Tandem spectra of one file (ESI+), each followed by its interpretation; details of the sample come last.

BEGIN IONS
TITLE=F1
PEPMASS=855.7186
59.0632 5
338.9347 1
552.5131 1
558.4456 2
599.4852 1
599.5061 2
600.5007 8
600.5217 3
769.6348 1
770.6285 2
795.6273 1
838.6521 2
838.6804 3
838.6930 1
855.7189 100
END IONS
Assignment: Tentative composition C53H95N2O6+. Another ion of the same compound would help confirm this. RT = 9.6 min.
Peak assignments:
855.7189: C53H95N2O6+ precursor
838.6930: C53H92NO6+ (loss of NH3)
770.6285: C48H84NO6+ (loss of C5H11N)
769.6348: C49H85O6+ (loss of C4H10N2)
600.5217: C35H70NO6+
600.5007: C38H66NO4+
599.5061: C39H67O4+
552.5131: C38H66NO+

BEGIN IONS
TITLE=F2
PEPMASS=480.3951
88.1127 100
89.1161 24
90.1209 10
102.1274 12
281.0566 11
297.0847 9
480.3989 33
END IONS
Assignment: By mass alone: 102.1274 C6H16N+, 88.1127 C5H14N+. Tentative formulas, best first: C31H50N3O+ (score 0.09, explains 50%). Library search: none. RT = 9.6 min

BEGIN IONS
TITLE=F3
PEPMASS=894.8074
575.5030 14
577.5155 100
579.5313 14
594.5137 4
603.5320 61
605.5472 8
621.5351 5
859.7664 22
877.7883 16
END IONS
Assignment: Tentative composition C55H108NO7+. A better scan would help confirm this. RT = 9.7 min

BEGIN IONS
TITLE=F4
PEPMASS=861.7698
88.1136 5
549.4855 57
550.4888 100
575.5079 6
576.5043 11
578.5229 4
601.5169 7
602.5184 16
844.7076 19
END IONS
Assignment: Tentative composition C54H102NO6+. The selected precursor is its M+1 isotope peak. RT = 9.7 min

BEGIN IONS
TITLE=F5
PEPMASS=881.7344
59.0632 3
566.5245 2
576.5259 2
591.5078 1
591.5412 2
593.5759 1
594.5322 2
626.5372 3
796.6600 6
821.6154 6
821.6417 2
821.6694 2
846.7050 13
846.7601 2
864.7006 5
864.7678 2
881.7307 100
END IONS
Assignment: Tentative composition C55H97N2O6+. Another ion of the same compound would help confirm this. RT = 9.7 min

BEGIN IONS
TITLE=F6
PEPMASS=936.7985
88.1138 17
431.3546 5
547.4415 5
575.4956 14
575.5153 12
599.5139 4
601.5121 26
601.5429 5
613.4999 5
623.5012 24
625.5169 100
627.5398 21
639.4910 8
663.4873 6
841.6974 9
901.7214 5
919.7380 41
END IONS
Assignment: Tentative composition C60H106NO6+. A better scan would help confirm this. RT = 9.7 min

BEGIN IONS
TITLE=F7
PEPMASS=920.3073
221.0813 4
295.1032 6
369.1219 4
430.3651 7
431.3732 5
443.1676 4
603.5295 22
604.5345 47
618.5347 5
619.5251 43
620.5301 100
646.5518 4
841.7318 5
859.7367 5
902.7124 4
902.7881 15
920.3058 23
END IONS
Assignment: Reads as siloxane background ion. A better scan would help confirm this. RT = 9.8 min

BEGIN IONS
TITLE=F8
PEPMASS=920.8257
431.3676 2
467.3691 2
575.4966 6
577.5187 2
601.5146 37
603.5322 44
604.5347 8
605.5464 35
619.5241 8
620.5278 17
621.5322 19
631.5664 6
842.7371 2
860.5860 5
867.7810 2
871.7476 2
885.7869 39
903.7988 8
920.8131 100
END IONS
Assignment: Tentative composition C57H110NO7+. This spectrum alone may not be enough to confirm it. RT = 9.8 min

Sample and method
Species: Homo sapiens
Clinical group: control
Material: plasma
Study: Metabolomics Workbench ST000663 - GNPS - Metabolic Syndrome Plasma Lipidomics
